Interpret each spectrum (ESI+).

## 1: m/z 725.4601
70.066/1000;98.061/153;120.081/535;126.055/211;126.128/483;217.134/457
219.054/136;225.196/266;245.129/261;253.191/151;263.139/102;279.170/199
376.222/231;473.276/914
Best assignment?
Fragments with one fitting formula: 126.128 C8H16N+, 126.055 C6H8NO2+, 120.081 C8H10N+, 98.061 C5H8NO+, 70.066 C4H8N+. Commonly read as 120.081 (phenylalanine immonium), 70.066 (proline immonium), though other structures fit. RT = 3.8 min

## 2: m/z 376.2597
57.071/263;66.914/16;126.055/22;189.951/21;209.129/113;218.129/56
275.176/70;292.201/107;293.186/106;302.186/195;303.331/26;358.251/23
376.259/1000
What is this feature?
[M+H]+ of C21H33N3O3, probably CC(C)(C)C(=O)Nc1cc(NC(=O)C(C)(C)C)cc(NC(=O)C(C)(C)C)c1. RT = 3.9 min.
Peaks: 57.071 = C4H9+ from *C(C)(C)C; 126.055 = C6H8NO2+; 209.129 = C11H17N2O2+ (C10H17NO lost); 218.129 = C12H16N3O+ (C9H18O2 lost); 275.176 = C16H23N2O2+ from *c1cc(NC(=O)C(C)(C)C)cc(NC(=O)C(C)(C)C)c1; 376.259 = C21H34N3O3+ (precursor)
Candidates for C21H33N3O3 [M+H]+, with the chance of each: CC(C)(C)C(=O)Nc1cc(NC(=O)C(C)(C)C)cc(NC(=O)C(C)(C)C)c1 74%; other 26%

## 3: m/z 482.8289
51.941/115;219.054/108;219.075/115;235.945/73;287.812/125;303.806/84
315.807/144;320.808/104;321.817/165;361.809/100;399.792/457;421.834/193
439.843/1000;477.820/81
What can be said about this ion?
Reads as inorganic or metal-containing ion. RT = 3.9 min

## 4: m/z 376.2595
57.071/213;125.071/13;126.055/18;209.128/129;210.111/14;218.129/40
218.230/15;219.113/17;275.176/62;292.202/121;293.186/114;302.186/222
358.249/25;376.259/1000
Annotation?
The ion is C21H34N3O3+. Class: Benzene and substituted derivatives. RT = 4.0 min.
Peaks: 57.071 = C4H9+; 125.071 = C6H9N2O+; 126.055 = C6H8NO2+; 209.128 = C11H17N2O2+ (C10H17NO lost); 218.129 = C12H16N3O+ (C9H18O2 lost); 219.113 = C12H15N2O2+ (C9H19NO lost); 275.176 = C16H23N2O2+ (C5H11NO lost); 358.249 = C21H32N3O2+ (H2O lost); 376.259 = C21H34N3O3+ (precursor)

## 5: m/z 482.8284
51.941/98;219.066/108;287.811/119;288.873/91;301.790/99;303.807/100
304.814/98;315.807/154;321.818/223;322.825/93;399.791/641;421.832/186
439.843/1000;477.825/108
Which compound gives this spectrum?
Reads as inorganic or metal-containing ion. RT = 4.0 min

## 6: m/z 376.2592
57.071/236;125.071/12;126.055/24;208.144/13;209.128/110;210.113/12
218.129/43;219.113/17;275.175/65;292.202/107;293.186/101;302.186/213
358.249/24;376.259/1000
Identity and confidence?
[M+H]+ of C21H33N3O3, probably CC(C)(C)C(=O)Nc1cc(NC(=O)C(C)(C)C)cc(NC(=O)C(C)(C)C)c1. RT = 4.1 min

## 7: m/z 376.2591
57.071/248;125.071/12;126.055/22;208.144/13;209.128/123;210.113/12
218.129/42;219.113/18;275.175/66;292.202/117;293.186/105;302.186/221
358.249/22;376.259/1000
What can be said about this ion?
[M+H]+ of C21H33N3O3, probably CC(C)(C)C(=O)Nc1cc(NC(=O)C(C)(C)C)cc(NC(=O)C(C)(C)C)c1. Class: Benzene and substituted derivatives. RT = 4.1 min.
Peaks: 57.071 = C4H9+ from *C(C)(C)C; 125.071 = C6H9N2O+; 126.055 = C6H8NO2+; 208.144 = C11H18N3O+ (C10H16O2 lost); 209.128 = C11H17N2O2+ (C10H17NO lost); 210.113 = C11H16NO3+ (C10H18N2 lost); 218.129 = C12H16N3O+ (C9H18O2 lost); 219.113 = C12H15N2O2+ (C9H19NO lost); 275.175 = C16H23N2O2+ from *c1cc(NC(=O)C(C)(C)C)cc(NC(=O)C(C)(C)C)c1; 292.202 = C16H26N3O2+ from *Nc1cc(NC(=O)C(C)(C)C)cc(NC(=O)C(C)(C)C)c1; 293.186 = C16H25N2O3+ (C5H9N lost); 302.186 = C17H24N3O2+ (C4H10O lost); 358.249 = C21H32N3O2+ (H2O lost); 376.259 = C21H34N3O3+ (precursor)
Candidates for C21H33N3O3 [M+H]+, with the chance of each: CC(C)(C)C(=O)Nc1cc(NC(=O)C(C)(C)C)cc(NC(=O)C(C)(C)C)c1 75%; other 25%

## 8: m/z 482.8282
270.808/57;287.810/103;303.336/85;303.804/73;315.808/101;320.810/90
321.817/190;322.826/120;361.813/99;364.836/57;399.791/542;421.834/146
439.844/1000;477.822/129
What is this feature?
Reads as inorganic or metal-containing ion. RT = 4.1 min

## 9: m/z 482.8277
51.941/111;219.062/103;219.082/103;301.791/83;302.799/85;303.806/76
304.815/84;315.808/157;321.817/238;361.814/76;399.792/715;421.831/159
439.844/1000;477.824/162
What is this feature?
Reads as inorganic or metal-containing ion. RT = 4.2 min

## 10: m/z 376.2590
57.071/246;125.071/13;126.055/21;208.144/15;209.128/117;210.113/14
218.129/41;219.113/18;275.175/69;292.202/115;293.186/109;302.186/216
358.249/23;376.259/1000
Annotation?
[M+H]+ of C21H33N3O3, probably CC(C)(C)C(=O)Nc1cc(NC(=O)C(C)(C)C)cc(NC(=O)C(C)(C)C)c1. Class: Benzene and substituted derivatives. RT = 4.3 min.
Peaks: 57.071 = C4H9+ from *C(C)(C)C; 125.071 = C6H9N2O+; 126.055 = C6H8NO2+; 209.128 = C11H17N2O2+ (C10H17NO lost); 210.113 = C11H16NO3+ (C10H18N2 lost); 218.129 = C12H16N3O+ (C9H18O2 lost); 219.113 = C12H15N2O2+ (C9H19NO lost); 275.175 = C16H23N2O2+ from *c1cc(NC(=O)C(C)(C)C)cc(NC(=O)C(C)(C)C)c1; 292.202 = C16H26N3O2+ from *Nc1cc(NC(=O)C(C)(C)C)cc(NC(=O)C(C)(C)C)c1; 293.186 = C16H25N2O3+ (C5H9N lost); 302.186 = C17H24N3O2+ (C4H10O lost); 358.249 = C21H32N3O2+ (H2O lost); 376.259 = C21H34N3O3+ (precursor)
Candidates for C21H33N3O3 [M+H]+, with the chance of each: CC(C)(C)C(=O)Nc1cc(NC(=O)C(C)(C)C)cc(NC(=O)C(C)(C)C)c1 75%; other 25%

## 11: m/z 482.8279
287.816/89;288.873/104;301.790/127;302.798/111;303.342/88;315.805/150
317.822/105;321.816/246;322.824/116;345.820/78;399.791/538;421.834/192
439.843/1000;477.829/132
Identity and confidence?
Reads as inorganic or metal-containing ion. RT = 4.3 min

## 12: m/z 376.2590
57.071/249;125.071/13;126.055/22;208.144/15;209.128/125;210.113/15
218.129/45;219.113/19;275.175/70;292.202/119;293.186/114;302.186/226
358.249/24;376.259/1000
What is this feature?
[M+H]+ of C21H33N3O3, probably CC(C)(C)C(=O)Nc1cc(NC(=O)C(C)(C)C)cc(NC(=O)C(C)(C)C)c1. RT = 4.4 min.
Peaks: 57.071 = C4H9+ from *C(C)(C)C; 125.071 = C6H9N2O+; 126.055 = C6H8NO2+; 209.128 = C11H17N2O2+ (C10H17NO lost); 210.113 = C11H16NO3+ (C10H18N2 lost); 218.129 = C12H16N3O+ (C9H18O2 lost); 219.113 = C12H15N2O2+ (C9H19NO lost); 275.175 = C16H23N2O2+ from *c1cc(NC(=O)C(C)(C)C)cc(NC(=O)C(C)(C)C)c1; 292.202 = C16H26N3O2+ from *Nc1cc(NC(=O)C(C)(C)C)cc(NC(=O)C(C)(C)C)c1; 358.249 = C21H32N3O2+ (H2O lost); 376.259 = C21H34N3O3+ (precursor)
Candidates for C21H33N3O3 [M+H]+, with the chance of each: CC(C)(C)C(=O)Nc1cc(NC(=O)C(C)(C)C)cc(NC(=O)C(C)(C)C)c1 75%; other 25%

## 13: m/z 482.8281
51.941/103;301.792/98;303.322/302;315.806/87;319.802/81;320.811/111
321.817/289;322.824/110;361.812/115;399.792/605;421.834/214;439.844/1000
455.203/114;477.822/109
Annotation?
Reads as inorganic or metal-containing ion. RT = 4.4 min

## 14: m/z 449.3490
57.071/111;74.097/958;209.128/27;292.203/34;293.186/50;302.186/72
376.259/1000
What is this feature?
Tentative formulas, best first: C25H45N4O3+, score 0.25. Fragments with one fitting formula: 74.097 C4H12N+. RT = 4.5 min

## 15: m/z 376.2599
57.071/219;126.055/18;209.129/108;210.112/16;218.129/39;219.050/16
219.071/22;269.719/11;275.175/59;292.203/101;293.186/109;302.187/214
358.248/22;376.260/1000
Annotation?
[M+H]+ of C21H33N3O3, probably CC(C)(C)C(=O)Nc1cc(NC(=O)C(C)(C)C)cc(NC(=O)C(C)(C)C)c1. RT = 4.5 min.
Peaks: 57.071 = C4H9+ from *C(C)(C)C; 126.055 = C6H8NO2+; 209.129 = C11H17N2O2+ (C10H17NO lost); 218.129 = C12H16N3O+ (C9H18O2 lost); 275.175 = C16H23N2O2+ from *c1cc(NC(=O)C(C)(C)C)cc(NC(=O)C(C)(C)C)c1; 292.203 = C16H26N3O2+ from *Nc1cc(NC(=O)C(C)(C)C)cc(NC(=O)C(C)(C)C)c1; 293.186 = C16H25N2O3+ (C5H9N lost); 302.187 = C17H24N3O2+ (C4H10O lost); 376.260 = C21H34N3O3+ (precursor)
Candidates for C21H33N3O3 [M+H]+, with the chance of each: CC(C)(C)C(=O)Nc1cc(NC(=O)C(C)(C)C)cc(NC(=O)C(C)(C)C)c1 74%; other 26%

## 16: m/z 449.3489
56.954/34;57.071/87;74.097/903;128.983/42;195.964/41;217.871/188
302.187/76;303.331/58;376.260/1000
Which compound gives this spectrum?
Tentative formulas, best first: C25H45N4O3+, score 0.27. Fragments with one fitting formula: 74.097 C4H12N+. RT = 4.6 min

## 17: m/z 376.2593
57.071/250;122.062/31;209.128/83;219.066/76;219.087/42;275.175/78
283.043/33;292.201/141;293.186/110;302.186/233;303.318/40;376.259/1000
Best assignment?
[M+H]+ of C21H33N3O3, probably CC(C)(C)C(=O)Nc1cc(NC(=O)C(C)(C)C)cc(NC(=O)C(C)(C)C)c1. RT = 4.6 min

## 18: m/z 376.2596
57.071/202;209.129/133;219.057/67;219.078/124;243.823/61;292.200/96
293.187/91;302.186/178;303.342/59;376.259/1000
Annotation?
[M+H]+ of C21H33N3O3, probably CC(C)(C)C(=O)Nc1cc(NC(=O)C(C)(C)C)cc(NC(=O)C(C)(C)C)c1. RT = 4.7 min.
Peaks: 57.071 = C4H9+ from *C(C)(C)C; 209.129 = C11H17N2O2+ (C10H17NO lost); 219.078 = C11H11N2O3+ (C10H23N lost); 293.187 = C16H25N2O3+ (C5H9N lost); 376.259 = C21H34N3O3+ (precursor)
Candidates for C21H33N3O3 [M+H]+, with the chance of each: CC(C)(C)C(=O)Nc1cc(NC(=O)C(C)(C)C)cc(NC(=O)C(C)(C)C)c1 70%; other 30%

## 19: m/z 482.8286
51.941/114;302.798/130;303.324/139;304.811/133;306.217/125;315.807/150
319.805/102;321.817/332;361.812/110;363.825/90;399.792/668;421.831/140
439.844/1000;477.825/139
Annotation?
Reads as inorganic or metal-containing ion. RT = 4.9 min

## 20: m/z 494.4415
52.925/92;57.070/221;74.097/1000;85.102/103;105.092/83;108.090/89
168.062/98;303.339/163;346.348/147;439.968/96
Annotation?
Fragments with one fitting formula: 85.102 C6H13+, 74.097 C4H12N+, 57.070 C4H9+. RT = 5.3 min

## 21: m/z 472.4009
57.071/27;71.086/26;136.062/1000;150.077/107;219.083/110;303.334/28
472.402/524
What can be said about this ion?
Fragments with one fitting formula: 150.077 C6H8N5+, 136.062 C5H6N5+. Commonly read as 136.062 (protonated adenine), though other structures fit. RT = 5.4 min

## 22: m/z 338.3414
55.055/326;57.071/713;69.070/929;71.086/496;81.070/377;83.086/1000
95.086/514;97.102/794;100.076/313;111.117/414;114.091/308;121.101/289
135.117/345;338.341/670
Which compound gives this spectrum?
C22H44NO+; most likely C22H43NO as [M+H]+. No structure assigned. Class: Fatty Acyls. RT = 5.4 min.
Peaks: 55.055 = C4H7+; 57.071 = C4H9+; 69.070 = C5H9+; 71.086 = C5H11+; 81.070 = C6H9+; 83.086 = C6H11+; 95.086 = C7H11+; 97.102 = C7H13+; 100.076 = C5H10NO+; 111.117 = C8H15+; 114.091 = C6H12NO+; 121.101 = C9H13+; 135.117 = C10H15+; 338.341 = C22H44NO+ (precursor)

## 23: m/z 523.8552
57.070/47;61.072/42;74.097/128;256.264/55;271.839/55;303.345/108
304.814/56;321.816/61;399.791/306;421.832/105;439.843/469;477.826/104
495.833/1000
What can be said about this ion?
Reads as inorganic or metal-containing ion. RT = 5.5 min

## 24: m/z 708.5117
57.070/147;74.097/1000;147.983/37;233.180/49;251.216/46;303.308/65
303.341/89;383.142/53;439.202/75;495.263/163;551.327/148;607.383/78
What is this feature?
Fragments with one fitting formula: 74.097 C4H12N+, 57.070 C4H9+. RT = 5.8 min

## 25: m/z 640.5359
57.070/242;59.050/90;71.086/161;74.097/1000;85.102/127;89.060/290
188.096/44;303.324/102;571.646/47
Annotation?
The ion is C34H74NO9+. Class: Organooxygen compounds. This scan alone may not settle the call. RT = 5.9 min.
Peaks: 57.070 = C4H9+; 59.050 = C3H7O+; 71.086 = C5H11+; 85.102 = C6H13+

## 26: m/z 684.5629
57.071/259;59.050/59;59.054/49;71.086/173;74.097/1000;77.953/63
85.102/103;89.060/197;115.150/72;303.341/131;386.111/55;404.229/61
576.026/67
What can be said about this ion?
Tentative composition C36H78NO10+. This scan alone may not settle the call. RT = 5.9 min.
Peaks: 57.071 = C4H9+; 59.050 = C3H7O+; 71.086 = C5H11+; 85.102 = C6H13+

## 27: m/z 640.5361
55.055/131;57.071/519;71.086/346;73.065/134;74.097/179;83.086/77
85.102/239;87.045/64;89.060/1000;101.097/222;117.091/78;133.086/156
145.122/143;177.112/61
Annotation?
Tentatively CCCCCCCCCCCCCCCCCCOCCOCCOCCOCCOCCOCCOCCOCCO or a related isomer (C34H70O9, [M+NH4]+). Class: Organooxygen compounds. RT = 6.0 min.
Peaks: 55.055 = C4H7+; 57.071 = C4H9+; 71.086 = C5H11+; 73.065 = C4H9O+; 83.086 = C6H11+; 85.102 = C6H13+; 87.045 = C4H7O2+; 101.097 = C6H13O+; 117.091 = C6H13O2+; 145.122 = C8H17O2+
Candidates for C34H70O9 [M+NH4]+, with the chance of each: CCCCCCCCCCCCCCCCCCOCCOCCOCCOCCOCCOCCOCCOCCO 60%; other 40%

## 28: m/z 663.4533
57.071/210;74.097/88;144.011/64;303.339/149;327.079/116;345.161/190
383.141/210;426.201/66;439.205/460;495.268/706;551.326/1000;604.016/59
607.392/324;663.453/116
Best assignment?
Best structure, with high confidence: Tris(2,4-di-tert-butylphenyl)phosphate, CC(C)(C)c1ccc(OP(=O)(Oc2ccc(C(C)(C)C)cc2C(C)(C)C)Oc2ccc(C(C)(C)C)cc2C(C)(C)C)c(C(C)(C)C)c1 (C42H63O4P, [M+H]+). Class: Organic phosphoric acids and derivatives. RT = 6.1 min.
Peaks: 57.071 = C4H9+ from *C(C)(C)C; 327.079 = C18H16O4P+; 383.141 = C22H24O4P+; 439.205 = C26H32O4P+; 495.268 = C30H40O4P+ (C12H24 lost); 607.392 = C38H56O4P+ (C4H8 lost); 663.453 = C42H64O4P+ (precursor)
Candidates for C42H63O4P [M+H]+, with the chance of each: Tris(2,4-di-tert-butylphenyl)phosphate, CC(C)(C)c1ccc(OP(=O)(Oc2ccc(C(C)(C)C)cc2C(C)(C)C)Oc2ccc(C(C)(C)C)cc2C(C)(C)C)c(C(C)(C)C)c1 90%; other 10%

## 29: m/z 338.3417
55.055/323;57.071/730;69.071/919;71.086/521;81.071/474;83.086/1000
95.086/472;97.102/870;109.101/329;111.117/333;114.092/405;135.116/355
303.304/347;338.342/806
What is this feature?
C22H44NO+; most likely C22H43NO as [M+H]+. No structure assigned. RT = 6.2 min.
Peaks: 55.055 = C4H7+; 57.071 = C4H9+; 69.071 = C5H9+; 71.086 = C5H11+; 81.071 = C6H9+; 83.086 = C6H11+; 95.086 = C7H11+; 97.102 = C7H13+; 109.101 = C8H13+; 111.117 = C8H15+; 114.092 = C6H12NO+; 135.116 = C10H15+; 338.342 = C22H44NO+ (precursor)

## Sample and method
Source: Staphylococcus
MS platform: Q Exactive HF
Preparation in this study: Butanol extraction of culture supernatant; LC-MS/MS on Q Exactive HF.
This injection: medium: TSB
Project: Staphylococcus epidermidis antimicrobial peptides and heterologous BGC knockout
Tags: Antimicrobial Peptides, Non-targeted Metabolomics
Repository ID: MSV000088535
